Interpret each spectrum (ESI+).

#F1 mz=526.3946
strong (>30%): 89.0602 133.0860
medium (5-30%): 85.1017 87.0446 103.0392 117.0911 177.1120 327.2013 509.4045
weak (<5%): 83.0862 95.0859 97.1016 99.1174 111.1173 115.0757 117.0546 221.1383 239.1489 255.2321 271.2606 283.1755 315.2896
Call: C26H56NO9+; most likely C26H52O9 as [M+NH4]+. No structure assigned. Likely class: Carboxylic acids and derivatives. Confidence 0.78. Elutes at 10.8 min.
Ranked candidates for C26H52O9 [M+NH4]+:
- CCCCCCCCCCCOCCOCCOCCOCCOCCOCCOCCOC=O (in silico), p=0.14
- other, p=0.86
Peak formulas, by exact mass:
- 327.2013 = C14H31O8+
- 315.2896 = C19H39O3+
- 177.1120 = C8H17O4+
- 133.0860 = C6H13O3+
- 117.0911 = C6H13O2+
- 117.0546 = C5H9O3+
- 103.0392 = C4H7O3+
- 89.0602 = C4H9O2+
- 87.0446 = C4H7O2+
- 85.1017 = C6H13+

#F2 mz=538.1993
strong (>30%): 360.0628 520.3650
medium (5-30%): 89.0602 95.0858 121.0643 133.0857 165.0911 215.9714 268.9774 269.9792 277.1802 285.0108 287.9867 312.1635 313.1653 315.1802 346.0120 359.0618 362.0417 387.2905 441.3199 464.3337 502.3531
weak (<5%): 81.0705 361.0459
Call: Low-mass fragments fit 133.0857 C6H13O3+, 95.0858 C7H11+, 89.0602 C4H9O2+. Possible markers: 89.0602 (polyethylene glycol unit). Formula: undetermined. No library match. Elutes at 11.0 min.

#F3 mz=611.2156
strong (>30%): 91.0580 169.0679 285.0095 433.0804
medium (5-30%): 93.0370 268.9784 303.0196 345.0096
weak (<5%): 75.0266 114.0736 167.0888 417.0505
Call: Likely siloxane background ion. A better scan would help confirm this. Confidence 0.93. Elutes at 11.2 min.

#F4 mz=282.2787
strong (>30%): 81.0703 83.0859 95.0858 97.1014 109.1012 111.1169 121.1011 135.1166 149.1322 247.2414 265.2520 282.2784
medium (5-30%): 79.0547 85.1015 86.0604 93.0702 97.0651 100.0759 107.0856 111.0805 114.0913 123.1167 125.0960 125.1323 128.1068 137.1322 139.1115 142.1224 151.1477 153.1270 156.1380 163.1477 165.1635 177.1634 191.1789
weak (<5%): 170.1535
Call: A weak lead: FA 18:1 amide, C18H35NO, [M+H]+. Confidence 0.64. Elutes at 11.2 min.
Peak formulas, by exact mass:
- 282.2784 = C18H36NO+ (precursor)
- 247.2414 = C18H31+ (H2O + NH3 lost)
- 170.1535 = C10H20NO+
- 165.1635 = C12H21+
- 156.1380 = C9H18NO+
- 153.1270 = C10H17O+
- 151.1477 = C11H19+
- 149.1322 = C11H17+
- 142.1224 = C8H16NO+
- 139.1115 = C9H15O+
- 137.1322 = C10H17+
- 135.1166 = C10H15+
- 128.1068 = C7H14NO+
- 125.1323 = C9H17+
- 125.0960 = C8H13O+
- 123.1167 = C9H15+
- 121.1011 = C9H13+
- 114.0913 = C6H12NO+
- 111.1169 = C8H15+
- 111.0805 = C7H11O+
- 109.1012 = C8H13+
- 107.0856 = C8H11+
- 100.0759 = C5H10NO+
- 97.1014 = C7H13+
- 97.0651 = C6H9O+
- 95.0858 = C7H11+
- 93.0702 = C7H9+
- 86.0604 = C4H8NO+
- 85.1015 = C6H13+
- 83.0859 = C6H11+
- 81.0703 = C6H9+
- 79.0547 = C6H7+

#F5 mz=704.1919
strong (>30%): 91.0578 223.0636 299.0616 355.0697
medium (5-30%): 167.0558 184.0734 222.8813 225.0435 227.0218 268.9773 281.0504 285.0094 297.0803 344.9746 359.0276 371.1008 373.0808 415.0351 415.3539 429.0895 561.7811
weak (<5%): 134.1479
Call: Likely siloxane background ion. Confidence 0.95. Elutes at 11.3 min.

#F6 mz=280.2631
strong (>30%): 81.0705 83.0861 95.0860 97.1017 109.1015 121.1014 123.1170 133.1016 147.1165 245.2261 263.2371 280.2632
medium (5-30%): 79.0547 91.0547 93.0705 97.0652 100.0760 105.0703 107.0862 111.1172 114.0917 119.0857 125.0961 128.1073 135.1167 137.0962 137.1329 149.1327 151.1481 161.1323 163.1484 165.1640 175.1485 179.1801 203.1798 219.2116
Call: Likely the lipid FA 18:2 amide (C18H33NO, [M+H]+). Confidence 0.79. Elutes at 11.3 min.
Peak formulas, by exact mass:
- 280.2632 = C18H34NO+ (precursor)
- 263.2371 = C18H31O+ (NH3 lost)
- 245.2261 = C18H29+ (H2O + NH3 lost)
- 219.2116 = C16H27+ (C2H7NO lost)
- 203.1798 = C15H23+ (C3H11NO lost)
- 179.1801 = C13H23+
- 165.1640 = C12H21+
- 163.1484 = C12H19+
- 151.1481 = C11H19+
- 149.1327 = C11H17+
- 147.1165 = C11H15+
- 137.1329 = C10H17+
- 137.0962 = C9H13O+
- 135.1167 = C10H15+
- 133.1016 = C10H13+
- 128.1073 = C7H14NO+
- 125.0961 = C8H13O+
- 123.1170 = C9H15+
- 121.1014 = C9H13+
- 119.0857 = C9H11+
- 114.0917 = C6H12NO+
- 111.1172 = C8H15+
- 109.1015 = C8H13+
- 107.0862 = C8H11+
- 105.0703 = C8H9+
- 100.0760 = C5H10NO+
- 97.1017 = C7H13+
- 97.0652 = C6H9O+
- 95.0860 = C7H11+
- 93.0705 = C7H9+
- 91.0547 = C7H7+
- 83.0861 = C6H11+
- 81.0705 = C6H9+
- 79.0547 = C6H7+

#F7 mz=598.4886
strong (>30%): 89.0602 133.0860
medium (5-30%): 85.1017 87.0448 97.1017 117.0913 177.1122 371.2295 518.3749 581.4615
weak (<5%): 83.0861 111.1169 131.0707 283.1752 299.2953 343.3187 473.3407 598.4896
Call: [M+NH4]+ of C31H64O9; a weak lead is CCCCCCCCCCCCCCCOCCOCCOCCOCCOCCOCCOCCOCCO or something close to it. Likely class: Organooxygen compounds. Confidence 0.67. Elutes at 11.5 min.
Ranked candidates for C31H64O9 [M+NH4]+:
- CCCCCCCCCCCCCCCOCCOCCOCCOCCOCCOCCOCCOCCO, p=0.67
- other, p=0.33
Peak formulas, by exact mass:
- 598.4896 = C31H68NO9+ (precursor)
- 581.4615 = C31H65O9+ (NH3 lost)
- 117.0913 = C6H13O2+
- 97.1017 = C7H13+
- 87.0448 = C4H7O2+
- 85.1017 = C6H13+

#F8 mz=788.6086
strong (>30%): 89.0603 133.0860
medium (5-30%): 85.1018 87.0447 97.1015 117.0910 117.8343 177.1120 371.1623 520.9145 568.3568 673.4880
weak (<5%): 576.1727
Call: [M+NH4]+ of C40H82O13; a weak lead is CCCCCCCCCCCCCCCCOCCOCCOCCOCCOCCOCCOCCOCCOCCOCCOCCOCCO or something close to it. Likely class: Organooxygen compounds. Confidence 0.52. Elutes at 11.7 min.
Ranked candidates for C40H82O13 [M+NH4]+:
- CCCCCCCCCCCCCCCCOCCOCCOCCOCCOCCOCCOCCOCCOCCOCCOCCOCCO, p=0.38
- CCCCCCCCC(CCCCCC)COCCOCCOCCOCCOCCOCCOCCOCCOCCOCCOCCOCCO, p=0.05
- CCCCCCCCCCCCC(CC)COCCOCCOCCOCCOCCOCCOCCOCCOCCOCCOCCOCCO, p=0.04
- other, p=0.53
Peak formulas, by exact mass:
- 177.1120 = C8H17O4+
- 133.0860 = C6H13O3+
- 117.0910 = C6H13O2+
- 97.1015 = C7H13+
- 89.0603 = C4H9O2+
- 87.0447 = C4H7O2+
- 85.1018 = C6H13+

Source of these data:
Source given for the study: environmental samples
Acquired on: Q Exactive
Study design: Dissolved organic matter was collected from seawater at reef and nearshore sites around Aruba to profile its chemistry by untargeted mass spectrometry. Reef and nearshore site types are compared, with extraction and analysis blanks included.
Sample metadata: setting: reef; method: C18 reverse phase, Q Exactive; material: seawater dissolved organic matter; extract: solid phase extraction (PPL), methanol elution; depth (m): 10
Data set: DOM samples from Aruba 2019
